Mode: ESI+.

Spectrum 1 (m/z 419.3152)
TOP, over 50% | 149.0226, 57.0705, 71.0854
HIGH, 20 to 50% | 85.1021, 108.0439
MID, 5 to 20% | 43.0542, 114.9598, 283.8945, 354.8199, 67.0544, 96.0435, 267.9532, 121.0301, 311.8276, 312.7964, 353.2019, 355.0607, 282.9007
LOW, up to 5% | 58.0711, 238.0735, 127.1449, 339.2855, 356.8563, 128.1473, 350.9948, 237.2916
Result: Ion formula probably C26H43O4+. The call may need more than this one scan. Estimated probability 0.66.
Peak formulas, by exact mass: 43.0542: C3H7+; 57.0705: C4H9+; 67.0544: C5H7+; 71.0854: C5H11+; 149.0226: C8H5O3+

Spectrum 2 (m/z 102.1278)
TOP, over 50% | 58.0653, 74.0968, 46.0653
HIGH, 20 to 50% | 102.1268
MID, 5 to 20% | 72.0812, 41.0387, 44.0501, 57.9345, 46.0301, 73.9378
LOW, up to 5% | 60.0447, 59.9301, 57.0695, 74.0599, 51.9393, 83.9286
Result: Likely Triethylamine, CCN(CC)CC (C6H15N, [M+H]+). Estimated probability 0.80.
Candidates for C6H15N [M+H]+, with the chance of each: 0.80 Triethylamine, CCN(CC)CC; 0.20 not listed
Peak formulas, by exact mass: 41.0387: C3H5+ (loss of C3H11N); 44.0501: C2H6N+ (loss of C4H10); 46.0653: C2H8N+ (loss of C4H8); 58.0653: C3H8N+ (loss of C3H8); 72.0812: C4H10N+ (loss of C2H6); 74.0968: C4H12N+ (loss of C2H4); 102.1268: C6H16N+ (precursor)

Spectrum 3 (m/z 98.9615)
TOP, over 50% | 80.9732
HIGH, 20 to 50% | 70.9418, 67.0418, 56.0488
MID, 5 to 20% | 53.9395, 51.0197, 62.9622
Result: Reads as inorganic or metal-containing ion. Estimated probability 0.80.

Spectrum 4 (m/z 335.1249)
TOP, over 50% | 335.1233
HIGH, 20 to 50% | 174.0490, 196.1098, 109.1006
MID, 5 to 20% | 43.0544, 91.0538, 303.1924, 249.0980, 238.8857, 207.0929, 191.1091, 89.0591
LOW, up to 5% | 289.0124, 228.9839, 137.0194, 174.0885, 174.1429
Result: Low-mass fragments fit 109.1006 C8H13+, 91.0538 C7H7+, 89.0591 C4H9O2+, 43.0544 C3H7+. Possible markers: 91.0538 (benzyl or tropylium), 89.0591 (polyethylene glycol unit). Formula: undetermined. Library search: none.

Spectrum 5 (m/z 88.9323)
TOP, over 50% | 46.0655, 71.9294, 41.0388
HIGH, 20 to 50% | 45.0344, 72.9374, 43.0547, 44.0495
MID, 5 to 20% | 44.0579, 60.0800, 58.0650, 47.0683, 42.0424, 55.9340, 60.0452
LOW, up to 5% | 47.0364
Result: Probably not a sample metabolite as such: iron adduct ion, FeHO2+. Estimated probability 0.97.

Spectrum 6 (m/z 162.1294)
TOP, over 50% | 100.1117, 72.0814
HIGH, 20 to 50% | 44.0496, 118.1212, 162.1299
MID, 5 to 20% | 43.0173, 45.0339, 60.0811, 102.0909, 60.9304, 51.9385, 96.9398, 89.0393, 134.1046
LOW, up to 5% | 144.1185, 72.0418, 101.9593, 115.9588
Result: Low-mass fragments fit 100.1117 C6H14N+, 89.0393 C7H5+, 44.0496 C2H6N+. Formula: undetermined. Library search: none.

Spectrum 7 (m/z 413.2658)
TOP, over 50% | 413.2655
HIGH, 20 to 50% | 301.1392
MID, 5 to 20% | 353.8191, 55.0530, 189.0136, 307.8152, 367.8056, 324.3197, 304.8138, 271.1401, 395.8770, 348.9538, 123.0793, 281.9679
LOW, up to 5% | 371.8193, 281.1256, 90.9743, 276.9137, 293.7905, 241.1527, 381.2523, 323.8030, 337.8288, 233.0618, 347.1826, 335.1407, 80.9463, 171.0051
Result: Ion formula probably C24H38NaO4+.

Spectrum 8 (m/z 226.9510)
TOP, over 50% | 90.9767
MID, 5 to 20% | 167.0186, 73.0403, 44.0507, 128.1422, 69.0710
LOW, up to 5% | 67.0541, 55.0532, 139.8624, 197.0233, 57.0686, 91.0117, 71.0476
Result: Formula: undetermined. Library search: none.

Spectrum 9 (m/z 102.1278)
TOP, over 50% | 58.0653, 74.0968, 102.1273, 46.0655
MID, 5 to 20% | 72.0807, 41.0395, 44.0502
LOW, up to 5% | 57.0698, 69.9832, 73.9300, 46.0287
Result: Likely Triethylamine, CCN(CC)CC (C6H15N, [M+H]+). Estimated probability 0.80.
Candidates for C6H15N [M+H]+, with the chance of each: 0.80 Triethylamine, CCN(CC)CC; 0.20 not listed
Peak formulas, by exact mass: 41.0395: C3H5+ (loss of C3H11N); 44.0502: C2H6N+ (loss of C4H10); 46.0655: C2H8N+ (loss of C4H8); 57.0698: C4H9+ (loss of C2H7N); 58.0653: C3H8N+ (loss of C3H8); 72.0807: C4H10N+ (loss of C2H6); 74.0968: C4H12N+ (loss of C2H4); 102.1273: C6H16N+ (precursor)

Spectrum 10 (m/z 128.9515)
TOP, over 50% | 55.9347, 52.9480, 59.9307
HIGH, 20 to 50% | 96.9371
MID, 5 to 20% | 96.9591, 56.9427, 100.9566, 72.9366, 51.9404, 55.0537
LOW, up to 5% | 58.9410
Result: Reads as inorganic or metal-containing ion. Estimated probability 0.80.

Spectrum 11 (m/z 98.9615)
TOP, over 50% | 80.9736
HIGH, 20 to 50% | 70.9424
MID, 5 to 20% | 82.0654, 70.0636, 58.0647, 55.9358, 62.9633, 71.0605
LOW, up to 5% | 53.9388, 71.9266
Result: Reads as inorganic or metal-containing ion. Estimated probability 0.80.

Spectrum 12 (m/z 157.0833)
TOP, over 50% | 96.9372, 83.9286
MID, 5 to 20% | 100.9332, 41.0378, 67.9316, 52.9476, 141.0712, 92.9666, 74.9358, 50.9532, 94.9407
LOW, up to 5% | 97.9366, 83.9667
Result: Reads as inorganic or metal-containing ion. Estimated probability 0.80.

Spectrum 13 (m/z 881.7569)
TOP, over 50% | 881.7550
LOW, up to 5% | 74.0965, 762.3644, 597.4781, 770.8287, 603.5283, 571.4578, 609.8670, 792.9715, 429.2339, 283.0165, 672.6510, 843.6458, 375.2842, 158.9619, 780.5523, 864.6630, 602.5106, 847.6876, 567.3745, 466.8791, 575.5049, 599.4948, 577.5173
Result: Ion formula probably C55H102NaO6+.

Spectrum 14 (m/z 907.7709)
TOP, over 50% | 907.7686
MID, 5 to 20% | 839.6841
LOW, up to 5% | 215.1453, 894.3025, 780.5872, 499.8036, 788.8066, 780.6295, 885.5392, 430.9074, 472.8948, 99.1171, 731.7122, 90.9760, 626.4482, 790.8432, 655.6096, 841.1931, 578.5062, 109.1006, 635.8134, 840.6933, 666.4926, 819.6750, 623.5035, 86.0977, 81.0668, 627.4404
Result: Low-mass fragments fit 109.1006 C8H13+, 99.1171 C7H15+. Formula: undetermined. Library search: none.

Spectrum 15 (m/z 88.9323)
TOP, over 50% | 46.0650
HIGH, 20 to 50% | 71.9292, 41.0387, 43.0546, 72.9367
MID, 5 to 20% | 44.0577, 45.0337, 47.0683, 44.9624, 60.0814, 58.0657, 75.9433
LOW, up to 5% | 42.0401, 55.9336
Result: Probably not a sample metabolite as such: iron adduct ion, FeHO2+. Estimated probability 0.97.

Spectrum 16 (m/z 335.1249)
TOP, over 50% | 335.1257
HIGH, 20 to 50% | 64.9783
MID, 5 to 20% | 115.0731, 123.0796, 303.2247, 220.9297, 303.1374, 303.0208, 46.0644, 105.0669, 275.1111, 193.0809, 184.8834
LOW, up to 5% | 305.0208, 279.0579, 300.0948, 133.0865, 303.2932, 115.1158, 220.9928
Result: Low-mass fragments fit 133.0865 C6H13O3+, 46.0644 C2H8N+. Formula: undetermined. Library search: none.

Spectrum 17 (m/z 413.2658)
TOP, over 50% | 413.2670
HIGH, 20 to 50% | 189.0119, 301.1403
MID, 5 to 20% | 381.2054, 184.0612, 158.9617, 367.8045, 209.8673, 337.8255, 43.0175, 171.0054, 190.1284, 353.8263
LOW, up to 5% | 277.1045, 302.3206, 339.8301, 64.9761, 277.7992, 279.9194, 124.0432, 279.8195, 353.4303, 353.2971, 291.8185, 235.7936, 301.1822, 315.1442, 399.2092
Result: Composition C24H38NaO4+; not identified further.

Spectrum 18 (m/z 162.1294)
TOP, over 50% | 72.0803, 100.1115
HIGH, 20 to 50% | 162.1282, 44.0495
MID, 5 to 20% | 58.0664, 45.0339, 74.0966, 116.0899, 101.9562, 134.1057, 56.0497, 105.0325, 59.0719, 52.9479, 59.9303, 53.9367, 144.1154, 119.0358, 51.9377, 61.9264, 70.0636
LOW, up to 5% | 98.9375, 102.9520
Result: Low-mass fragments fit 100.1115 C6H14N+, 74.0966 C4H12N+, 72.0803 C4H10N+, 56.0497 C3H6N+, 44.0495 C2H6N+. Formula: undetermined. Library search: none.

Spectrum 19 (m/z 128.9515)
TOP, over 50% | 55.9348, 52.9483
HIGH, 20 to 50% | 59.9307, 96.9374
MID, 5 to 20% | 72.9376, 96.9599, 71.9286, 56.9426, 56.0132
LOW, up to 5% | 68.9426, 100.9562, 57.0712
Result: Reads as inorganic or metal-containing ion. Estimated probability 0.80.

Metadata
Source: Homo sapiens
Instrument: 6545 Q-TOF LC/MS
Study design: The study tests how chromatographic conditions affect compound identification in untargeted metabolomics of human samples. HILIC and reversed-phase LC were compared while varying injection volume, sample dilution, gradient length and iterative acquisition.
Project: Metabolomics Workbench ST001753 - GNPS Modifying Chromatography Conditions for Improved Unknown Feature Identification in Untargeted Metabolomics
Tags: GNPS
